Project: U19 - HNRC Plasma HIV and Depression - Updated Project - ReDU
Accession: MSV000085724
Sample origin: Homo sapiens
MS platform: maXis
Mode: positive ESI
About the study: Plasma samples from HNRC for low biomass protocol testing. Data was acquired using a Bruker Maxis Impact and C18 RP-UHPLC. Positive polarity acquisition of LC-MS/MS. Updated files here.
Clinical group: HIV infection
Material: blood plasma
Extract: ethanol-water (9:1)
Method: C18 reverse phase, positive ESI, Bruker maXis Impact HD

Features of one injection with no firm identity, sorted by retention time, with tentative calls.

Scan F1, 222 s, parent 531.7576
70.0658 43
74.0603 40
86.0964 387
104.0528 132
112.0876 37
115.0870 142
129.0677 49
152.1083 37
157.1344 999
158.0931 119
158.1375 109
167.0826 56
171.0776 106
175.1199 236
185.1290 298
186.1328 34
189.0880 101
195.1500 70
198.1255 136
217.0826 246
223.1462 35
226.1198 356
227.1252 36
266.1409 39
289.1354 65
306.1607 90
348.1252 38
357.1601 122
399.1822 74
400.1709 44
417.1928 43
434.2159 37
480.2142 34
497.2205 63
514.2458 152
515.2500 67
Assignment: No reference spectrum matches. No formula scored well. Small ions: 115.0870 C5H11N2O+, 86.0964 C5H12N+. Commonly read as 86.0964 (leucine or isoleucine immonium), though other structures fit.

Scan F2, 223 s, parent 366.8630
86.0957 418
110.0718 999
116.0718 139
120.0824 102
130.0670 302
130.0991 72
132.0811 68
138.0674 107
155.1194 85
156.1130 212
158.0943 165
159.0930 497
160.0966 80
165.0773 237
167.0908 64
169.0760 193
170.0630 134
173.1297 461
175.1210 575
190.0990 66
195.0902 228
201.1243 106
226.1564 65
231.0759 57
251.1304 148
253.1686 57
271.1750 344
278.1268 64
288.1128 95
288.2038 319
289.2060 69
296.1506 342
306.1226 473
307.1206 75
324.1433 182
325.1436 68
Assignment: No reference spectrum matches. No formula scored well. Small ions: 116.0718 C5H10NO2+, 86.0957 C5H12N+. Commonly read as 86.0957 (leucine or isoleucine immonium), though other structures fit.

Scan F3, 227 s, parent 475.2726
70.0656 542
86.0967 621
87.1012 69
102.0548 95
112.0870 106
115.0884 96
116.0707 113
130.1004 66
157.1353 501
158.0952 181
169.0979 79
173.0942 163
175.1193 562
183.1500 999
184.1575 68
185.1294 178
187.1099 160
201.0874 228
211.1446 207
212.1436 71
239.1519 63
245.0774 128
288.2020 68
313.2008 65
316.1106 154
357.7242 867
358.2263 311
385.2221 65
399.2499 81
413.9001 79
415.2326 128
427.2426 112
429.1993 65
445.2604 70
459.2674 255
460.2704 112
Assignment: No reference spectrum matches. No formula scored well. Small ions: 157.1353 C8H17N2O+, 116.0707 C5H10NO2+, 115.0884 C5H11N2O+, 102.0548 C4H8NO2+, 86.0967 C5H12N+, 70.0656 C4H8N+. Commonly read as 86.0967 (leucine or isoleucine immonium), 70.0656 (proline immonium), though other structures fit.

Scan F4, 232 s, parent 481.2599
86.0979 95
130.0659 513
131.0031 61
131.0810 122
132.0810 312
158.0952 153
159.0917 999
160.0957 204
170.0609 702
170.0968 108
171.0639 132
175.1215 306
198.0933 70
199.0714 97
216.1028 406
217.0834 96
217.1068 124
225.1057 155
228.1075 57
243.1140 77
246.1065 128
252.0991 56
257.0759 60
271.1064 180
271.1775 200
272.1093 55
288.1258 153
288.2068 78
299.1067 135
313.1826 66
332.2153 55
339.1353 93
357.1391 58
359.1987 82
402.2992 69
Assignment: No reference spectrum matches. No formula scored well. Small ions: 130.0659 C9H8N+, 86.0979 C5H12N+. Commonly read as 130.0659 (indole methylene), though other structures fit.

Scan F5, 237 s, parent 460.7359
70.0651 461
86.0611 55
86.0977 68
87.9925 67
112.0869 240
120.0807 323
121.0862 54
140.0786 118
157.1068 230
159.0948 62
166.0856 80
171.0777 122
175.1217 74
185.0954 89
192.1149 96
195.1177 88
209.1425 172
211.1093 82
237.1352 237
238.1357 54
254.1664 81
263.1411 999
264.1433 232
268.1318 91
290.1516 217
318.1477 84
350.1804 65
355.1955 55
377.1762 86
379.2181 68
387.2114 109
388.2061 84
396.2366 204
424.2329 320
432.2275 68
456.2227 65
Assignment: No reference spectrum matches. No formula scored well. Small ions: 86.0977 C5H12N+, 86.0611 C4H8NO+, 70.0651 C4H8N+. Commonly read as 70.0651 (proline immonium), though other structures fit.

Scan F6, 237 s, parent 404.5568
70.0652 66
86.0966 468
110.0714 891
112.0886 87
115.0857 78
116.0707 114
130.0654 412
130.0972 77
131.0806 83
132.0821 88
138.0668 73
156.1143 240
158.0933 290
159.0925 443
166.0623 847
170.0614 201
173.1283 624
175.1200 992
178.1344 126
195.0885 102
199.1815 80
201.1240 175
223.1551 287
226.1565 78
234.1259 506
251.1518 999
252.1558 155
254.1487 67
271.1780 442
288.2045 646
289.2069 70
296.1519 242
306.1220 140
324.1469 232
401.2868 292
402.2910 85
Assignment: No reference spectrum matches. No formula scored well. Small ions: 131.0806 C5H11N2O2+, 116.0707 C5H10NO2+, 115.0857 C5H11N2O+, 86.0966 C5H12N+, 70.0652 C4H8N+. Commonly read as 86.0966 (leucine or isoleucine immonium), though other structures fit.

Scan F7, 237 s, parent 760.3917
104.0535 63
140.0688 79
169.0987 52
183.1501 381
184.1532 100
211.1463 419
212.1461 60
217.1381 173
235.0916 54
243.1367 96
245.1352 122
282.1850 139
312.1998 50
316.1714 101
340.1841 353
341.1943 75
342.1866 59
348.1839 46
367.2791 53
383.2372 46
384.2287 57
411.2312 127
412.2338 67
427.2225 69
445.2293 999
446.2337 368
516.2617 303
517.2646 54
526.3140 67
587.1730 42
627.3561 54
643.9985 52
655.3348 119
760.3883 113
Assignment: C33H58N7O11S+; most likely C33H57N7O11S as [M+H]+. No structure assigned.
Assigned peaks: m/z 104.0535 C4H10NS+; m/z 169.0987 C8H13N2O2+; m/z 183.1501 C10H19N2O+; m/z 211.1463 C11H19N2O2+; m/z 217.1381 C10H21N2OS+; m/z 760.3883 precursor

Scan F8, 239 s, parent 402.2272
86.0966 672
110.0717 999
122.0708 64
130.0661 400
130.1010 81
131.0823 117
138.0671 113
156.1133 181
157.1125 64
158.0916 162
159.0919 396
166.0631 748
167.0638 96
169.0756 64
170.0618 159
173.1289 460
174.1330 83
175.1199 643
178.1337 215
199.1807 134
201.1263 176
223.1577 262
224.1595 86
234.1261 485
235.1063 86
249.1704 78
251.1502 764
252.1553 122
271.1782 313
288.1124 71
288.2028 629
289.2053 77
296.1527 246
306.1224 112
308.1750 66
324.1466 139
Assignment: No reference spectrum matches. No formula scored well. Small ions: 130.0661 C9H8N+, 86.0966 C5H12N+. Commonly read as 130.0661 (indole methylene), 86.0966 (leucine or isoleucine immonium), though other structures fit.

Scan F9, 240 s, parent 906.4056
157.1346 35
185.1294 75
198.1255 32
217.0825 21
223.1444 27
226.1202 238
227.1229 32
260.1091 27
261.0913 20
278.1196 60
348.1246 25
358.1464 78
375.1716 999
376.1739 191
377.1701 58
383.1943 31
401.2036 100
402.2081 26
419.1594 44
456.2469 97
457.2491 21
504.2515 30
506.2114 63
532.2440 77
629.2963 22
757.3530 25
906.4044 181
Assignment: Tentatively CSCCC(NC(=O)C(CCC(N)=O)NC(=O)C1CCCN1C(=O)C(CCSC)NC(=O)C(CC(=O)O)NC(=O)C(NC(=O)C(CC(C)C)NC(=O)C(C)N)C(C)O)C(=O)O or a related isomer (C37H63N9O13S2, [M+H]+).
Assigned peaks: m/z 185.1294 C9H17N2O2+; m/z 906.4044 precursor
Possible structures for C37H63N9O13S2 [M+H]+ (probability): CSCCC(NC(=O)C(CCC(N)=O)NC(=O)C1CCCN1C(=O)C(CCSC)NC(=O)C(CC(=O)O)NC(=O)C(NC(=O)C(CC(C)C)NC(=O)C(C)N)C(C)O)C(=O)O 0.40; CSCCC(NC(=O)C(CCC(N)=O)NC(=O)C1CCCN1C(=O)C(CCSC)NC(=O)C(CC(=O)O)NC(=O)C(NC(=O)C(C)NC(=O)C(N)CC(C)C)C(C)O)C(=O)O (in silico) 0.03; something else 0.57

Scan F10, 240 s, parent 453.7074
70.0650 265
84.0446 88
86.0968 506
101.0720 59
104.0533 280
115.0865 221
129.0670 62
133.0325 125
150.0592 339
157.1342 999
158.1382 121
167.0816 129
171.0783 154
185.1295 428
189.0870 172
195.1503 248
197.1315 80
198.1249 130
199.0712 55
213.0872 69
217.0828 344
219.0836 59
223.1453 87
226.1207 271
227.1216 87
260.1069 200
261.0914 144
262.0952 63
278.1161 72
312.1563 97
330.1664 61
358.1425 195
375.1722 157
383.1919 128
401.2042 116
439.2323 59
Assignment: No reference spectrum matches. No formula scored well. Small ions: 115.0865 C5H11N2O+, 101.0720 C4H9N2O+, 86.0968 C5H12N+, 70.0650 C4H8N+. Commonly read as 86.0968 (leucine or isoleucine immonium), 70.0650 (proline immonium), though other structures fit.

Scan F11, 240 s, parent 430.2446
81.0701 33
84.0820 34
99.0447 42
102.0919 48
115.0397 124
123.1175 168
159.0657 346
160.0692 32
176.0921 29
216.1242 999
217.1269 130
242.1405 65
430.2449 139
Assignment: Likely COC(=O)CCC(=O)OCCN1C(C)(C)CC(OC(=O)CCC(=O)OC)CC1(C)C (C21H35NO8, [M+H]+).
Assigned peaks: m/z 99.0447 C5H7O2+; m/z 102.0919 C5H12NO+; m/z 115.0397 C5H7O3+ from *C(=O)CCC(=O)OC; m/z 123.1175 C9H15+; m/z 159.0657 C7H11O4+ from *CCOC(=O)CCC(=O)OC; m/z 216.1242 C10H18NO4+; m/z 242.1405 C12H20NO4+; m/z 430.2449 precursor
Possible structures for C21H35NO8 [M+H]+ (probability): COC(=O)CCC(=O)OCCN1C(C)(C)CC(OC(=O)CCC(=O)OC)CC1(C)C 0.78; something else 0.22

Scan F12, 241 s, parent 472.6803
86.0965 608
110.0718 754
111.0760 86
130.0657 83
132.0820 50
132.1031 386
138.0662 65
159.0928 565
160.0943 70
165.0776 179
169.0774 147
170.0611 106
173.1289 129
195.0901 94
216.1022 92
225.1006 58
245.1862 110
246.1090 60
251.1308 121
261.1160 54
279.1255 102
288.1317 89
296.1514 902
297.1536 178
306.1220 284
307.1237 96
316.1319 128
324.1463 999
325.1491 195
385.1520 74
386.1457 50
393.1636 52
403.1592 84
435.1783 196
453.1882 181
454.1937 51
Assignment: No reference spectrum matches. No formula scored well. Small ions: 130.0657 C9H8N+, 86.0965 C5H12N+. Commonly read as 86.0965 (leucine or isoleucine immonium), though other structures fit.

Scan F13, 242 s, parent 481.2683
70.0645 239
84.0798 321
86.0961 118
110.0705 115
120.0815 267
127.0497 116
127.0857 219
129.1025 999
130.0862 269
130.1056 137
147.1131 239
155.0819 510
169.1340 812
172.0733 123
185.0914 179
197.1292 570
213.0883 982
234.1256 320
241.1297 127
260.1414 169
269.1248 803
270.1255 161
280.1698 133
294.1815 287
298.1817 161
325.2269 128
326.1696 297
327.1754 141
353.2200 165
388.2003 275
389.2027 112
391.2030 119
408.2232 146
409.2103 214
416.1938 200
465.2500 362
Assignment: Best ion formula, uncertain: C23H37N4O7+. This spectrum alone may not be enough to confirm it.
Assigned peaks: m/z 70.0645 C4H8N+; m/z 84.0798 C5H10N+; m/z 86.0961 C5H12N+; m/z 110.0705 C5H8N3+; m/z 120.0815 C8H10N+; m/z 127.0497 C5H7N2O2+; m/z 127.0857 C6H11N2O+; m/z 129.1025 C6H13N2O+; m/z 130.0862 C6H12NO2+; m/z 147.1131 C6H15N2O2+; m/z 155.0819 C7H11N2O2+; m/z 169.1340 C9H17N2O+; m/z 185.0914 C8H13N2O3+; m/z 197.1292 C10H17N2O2+; m/z 213.0883 C9H13N2O4+; m/z 234.1256 C12H16N3O2+; m/z 269.1248 C11H17N4O4+; m/z 294.1815 C15H24N3O3+; m/z 298.1817 C19H24NO2+; m/z 326.1696 C15H24N3O5+; m/z 409.2103 C19H29N4O6+

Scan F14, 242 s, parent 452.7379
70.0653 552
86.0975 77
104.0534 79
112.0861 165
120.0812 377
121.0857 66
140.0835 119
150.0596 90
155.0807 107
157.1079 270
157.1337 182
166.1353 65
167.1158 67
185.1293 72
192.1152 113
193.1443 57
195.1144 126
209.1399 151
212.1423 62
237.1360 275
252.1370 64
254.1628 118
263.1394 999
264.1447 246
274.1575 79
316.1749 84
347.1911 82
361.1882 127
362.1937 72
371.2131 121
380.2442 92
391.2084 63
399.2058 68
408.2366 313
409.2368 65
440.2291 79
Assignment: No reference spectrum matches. No formula scored well. Small ions: 86.0975 C5H12N+, 70.0653 C4H8N+. Commonly read as 70.0653 (proline immonium), though other structures fit.

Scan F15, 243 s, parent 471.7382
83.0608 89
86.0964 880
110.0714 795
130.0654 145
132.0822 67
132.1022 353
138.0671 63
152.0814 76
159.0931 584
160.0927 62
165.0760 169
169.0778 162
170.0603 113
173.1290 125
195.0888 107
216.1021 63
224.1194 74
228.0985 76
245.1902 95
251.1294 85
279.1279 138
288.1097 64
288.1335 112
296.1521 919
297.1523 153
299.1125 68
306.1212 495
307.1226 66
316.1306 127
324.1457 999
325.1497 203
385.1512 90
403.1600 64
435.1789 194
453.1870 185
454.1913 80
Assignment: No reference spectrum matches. No formula scored well. Small ions: 86.0964 C5H12N+, 83.0608 C4H7N2+. Commonly read as 86.0964 (leucine or isoleucine immonium), though other structures fit.

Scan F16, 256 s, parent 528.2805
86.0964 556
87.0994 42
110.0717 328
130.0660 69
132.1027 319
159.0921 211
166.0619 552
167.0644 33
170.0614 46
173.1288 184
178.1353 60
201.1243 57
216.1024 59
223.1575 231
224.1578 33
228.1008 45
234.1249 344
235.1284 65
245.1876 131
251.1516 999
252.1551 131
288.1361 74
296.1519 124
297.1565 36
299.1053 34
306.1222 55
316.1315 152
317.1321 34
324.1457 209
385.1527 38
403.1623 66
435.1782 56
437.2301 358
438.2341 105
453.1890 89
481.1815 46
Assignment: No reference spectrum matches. No formula scored well. Small ions: 130.0660 C9H8N+, 86.0964 C5H12N+. Commonly read as 86.0964 (leucine or isoleucine immonium), though other structures fit.
